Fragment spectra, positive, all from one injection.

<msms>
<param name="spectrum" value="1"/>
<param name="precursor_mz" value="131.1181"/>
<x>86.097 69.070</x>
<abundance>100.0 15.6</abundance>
<ann>"C5H12N+ (loss of CH3NO)" "C5H9+ (loss of CH6N2O)"</ann>
</msms>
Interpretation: [M+H]+ of C6H14N2O; probably isoleucinamide, CCC(C)C(N)C(N)=O or a near isomer. Likely class: Carboxylic acids and derivatives. Estimated probability 0.75. Elutes at 7.1 min. CE 57.
Structure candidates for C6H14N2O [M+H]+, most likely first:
75% isoleucinamide, CCC(C)C(N)C(N)=O
25% none of these

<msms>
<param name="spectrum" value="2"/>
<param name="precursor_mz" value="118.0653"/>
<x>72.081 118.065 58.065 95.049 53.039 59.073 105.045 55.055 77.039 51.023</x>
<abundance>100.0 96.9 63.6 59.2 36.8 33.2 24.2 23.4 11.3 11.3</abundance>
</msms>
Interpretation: The ion is C8H8N+. Elutes at 7.2 min. CE 57.

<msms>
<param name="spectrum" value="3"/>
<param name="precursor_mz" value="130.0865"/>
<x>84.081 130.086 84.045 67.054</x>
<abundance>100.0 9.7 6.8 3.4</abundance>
<ann>"C5H10N+ (loss of CH2O2)" "precursor" "C4H6NO+ (loss of C2H6O)" ""</ann>
</msms>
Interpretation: Tentatively Pipecolic acid, O=C(O)C1CCCCN1 (C6H11NO2, [M+H]+). Likely class: Carboxylic acids and derivatives. Estimated probability 0.50. Elutes at 7.1 min. CE 57.
Structure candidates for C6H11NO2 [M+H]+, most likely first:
50% Pipecolic acid, O=C(O)C1CCCCN1
50% none of these

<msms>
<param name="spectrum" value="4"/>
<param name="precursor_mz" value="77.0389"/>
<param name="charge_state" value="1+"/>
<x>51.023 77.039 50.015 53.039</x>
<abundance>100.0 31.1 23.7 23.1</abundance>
<ann>"C4H3+ (loss of C2H2)" "precursor" "C4H2+•" ""</ann>
</msms>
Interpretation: The ion is C6H5+. May be an in-source fragment. Estimated probability 0.91. Elutes at 7.1 min. CE 57.

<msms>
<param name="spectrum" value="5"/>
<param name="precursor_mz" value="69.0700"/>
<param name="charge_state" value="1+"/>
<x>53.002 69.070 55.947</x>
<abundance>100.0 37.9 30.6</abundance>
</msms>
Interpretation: Best ion formula, uncertain: C5H9+. This scan alone may not settle the call. Elutes at 7.1 min. CE 57.

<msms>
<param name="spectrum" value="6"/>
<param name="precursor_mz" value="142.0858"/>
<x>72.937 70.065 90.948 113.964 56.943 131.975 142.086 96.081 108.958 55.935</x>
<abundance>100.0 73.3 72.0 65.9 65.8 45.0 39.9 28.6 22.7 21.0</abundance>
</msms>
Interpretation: Fragments with one fitting formula: 96.081 C6H10N+, 70.065 C4H8N+. Possible markers: 70.065 (proline immonium). The spectrum may be mixed. Elutes at 7.2 min. CE 57.

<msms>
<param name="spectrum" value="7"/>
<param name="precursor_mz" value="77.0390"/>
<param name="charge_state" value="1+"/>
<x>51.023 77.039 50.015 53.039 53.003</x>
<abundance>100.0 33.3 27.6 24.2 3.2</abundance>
<ann>"C4H3+ (loss of C2H2)" "precursor" "C4H2+•" "" ""</ann>
</msms>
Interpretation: Tentatively Phenol, Oc1ccccc1 (C6H6O, [M+H-H2O]+). Estimated probability 0.61. Elutes at 7.2 min. CE 57.
Structure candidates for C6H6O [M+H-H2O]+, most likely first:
61% Phenol, Oc1ccccc1
39% none of these

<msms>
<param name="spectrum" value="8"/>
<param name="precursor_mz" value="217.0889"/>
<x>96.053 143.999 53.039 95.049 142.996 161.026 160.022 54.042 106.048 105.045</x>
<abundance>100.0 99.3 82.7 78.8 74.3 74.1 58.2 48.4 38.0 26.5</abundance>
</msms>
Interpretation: Likely magnesium adduct ion: MgC4H16N3O4Na+. Estimated probability 0.55. Elutes at 7.1 min. CE 57.

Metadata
Study organism: Eggerthella lenta
Mass spectrometer: Thermo Q Exactive HF hybrid Orbitrap
This injection: arg group: HR; sample: HR_2243_TP4i_2; material: Bacterial culture supernatant; chromatography: HILIC; ACQUITY UPLC BEH Amide (150 x 2.1mm,1.7um); strain: 2243
Project: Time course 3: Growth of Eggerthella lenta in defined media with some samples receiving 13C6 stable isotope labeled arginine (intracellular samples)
